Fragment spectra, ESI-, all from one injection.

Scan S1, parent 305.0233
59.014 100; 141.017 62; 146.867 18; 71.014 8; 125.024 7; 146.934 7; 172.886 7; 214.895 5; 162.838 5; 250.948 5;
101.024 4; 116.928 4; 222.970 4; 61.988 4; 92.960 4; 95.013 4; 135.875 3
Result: Small ions: 125.024 C6H5O3-, 71.014 C3H3O2-, 59.014 C2H3O2-. Formula: undetermined. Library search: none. CE 27.5.

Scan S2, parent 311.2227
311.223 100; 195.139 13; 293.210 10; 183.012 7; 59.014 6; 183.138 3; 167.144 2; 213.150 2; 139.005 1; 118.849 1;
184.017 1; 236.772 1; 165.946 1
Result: Tentative composition C18H31O4-. The call may need more than this one scan. Confidence 0.81. CE 27.5.
Peak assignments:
59.014 = C2H3O2-
167.144 = C11H19O- loss of C7H12O3
183.138 = C11H19O2- loss of C7H12O2
195.139 = C12H19O2- loss of C6H12O2
213.150 = C12H21O3- loss of C6H10O
311.223 = C18H31O4- precursor

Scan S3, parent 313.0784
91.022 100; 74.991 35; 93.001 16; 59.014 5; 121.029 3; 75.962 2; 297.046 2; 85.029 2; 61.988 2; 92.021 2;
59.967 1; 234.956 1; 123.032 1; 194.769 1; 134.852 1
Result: Small ions: 59.014 C2H3O2-. Tentative formulas, best first: C11H21O6S2-, score 0.08. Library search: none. CE 27.5.

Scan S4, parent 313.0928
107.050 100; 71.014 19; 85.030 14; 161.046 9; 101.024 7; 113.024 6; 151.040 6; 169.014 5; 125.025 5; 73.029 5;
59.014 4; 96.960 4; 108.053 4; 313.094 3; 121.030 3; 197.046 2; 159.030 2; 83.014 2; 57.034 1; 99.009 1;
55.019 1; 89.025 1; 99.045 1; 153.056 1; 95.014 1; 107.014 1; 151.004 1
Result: [M-H]- of C14H18O8; a weak lead is O=C(O)Cc1ccc(OC2OC(CO)C(O)C(O)C2O)cc1 or something close to it. Confidence 0.51. CE 27.5.
Chance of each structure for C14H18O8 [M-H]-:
O=C(O)Cc1ccc(OC2OC(CO)C(O)C(O)C2O)cc1, p=26%
not listed, p=74%
Peak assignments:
59.014 = C2H3O2-
71.014 = C3H3O2-
73.029 = C3H5O2-
85.030 = C4H5O2-
101.024 = C4H5O3-
107.050 = C7H7O-
113.024 = C5H5O3-
125.025 = C6H5O3- loss of C8H12O5
151.040 = C8H7O3- loss of C6H10O5
161.046 = C6H9O5- loss of C8H8O3
169.014 = C7H5O5- loss of C7H12O3
313.094 = C14H17O8- precursor

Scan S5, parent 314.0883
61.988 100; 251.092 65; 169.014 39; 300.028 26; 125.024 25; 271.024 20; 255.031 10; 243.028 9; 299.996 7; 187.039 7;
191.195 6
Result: Tentative composition C13H16NO8-. Confidence 0.85. CE 27.5.
Peak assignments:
125.024 = C6H5O3- loss of C7H11NO5
169.014 = C7H5O5- loss of C6H11NO3

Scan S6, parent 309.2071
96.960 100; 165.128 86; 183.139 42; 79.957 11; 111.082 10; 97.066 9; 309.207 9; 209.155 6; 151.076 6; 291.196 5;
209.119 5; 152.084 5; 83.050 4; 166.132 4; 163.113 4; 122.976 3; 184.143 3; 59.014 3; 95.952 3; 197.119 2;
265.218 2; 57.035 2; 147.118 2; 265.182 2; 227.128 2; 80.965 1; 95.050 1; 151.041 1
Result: Composition C18H29O4-; not identified further. Confidence 1.00. CE 27.5.
Peak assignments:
83.050 = C5H7O-
97.066 = C6H9O-
111.082 = C7H11O- loss of C11H18O3
151.076 = C9H11O2- loss of C9H18O2
165.128 = C11H17O- loss of C7H12O3
183.139 = C11H19O2- loss of C7H10O2
209.119 = C12H17O3- loss of C6H12O
209.155 = C13H21O2- loss of C5H8O2
291.196 = C18H27O3- loss of H2O
309.207 = C18H29O4- precursor

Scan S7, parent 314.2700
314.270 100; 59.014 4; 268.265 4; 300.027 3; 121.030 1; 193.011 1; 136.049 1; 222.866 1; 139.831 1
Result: Composition C18H36NO3-; not identified further. CE 27.5.

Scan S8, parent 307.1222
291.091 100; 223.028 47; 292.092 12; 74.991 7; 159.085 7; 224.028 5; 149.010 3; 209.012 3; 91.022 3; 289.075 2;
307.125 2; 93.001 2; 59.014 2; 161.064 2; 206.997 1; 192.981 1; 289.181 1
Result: Tentative formulas, best first: C13H23O6S-, score 0.71; C16H20ClN2O2-, score 0.28. The first would be C13H24O6S as [M-H]-. Assuming C13H23O6S-: fragment formulas: 291.091 C12H19O6S-, 223.028 C7H11O6S-, 159.085 C8H15OS-, 74.991 C2H3OS-. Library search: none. CE 27.5.

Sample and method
Species named by the depositors: Calliandra haematocephala
Instrument: Q Exactive
Dataset: Reference metabolome of Calliandra haematocephala, several tissues, redundant spectra removed
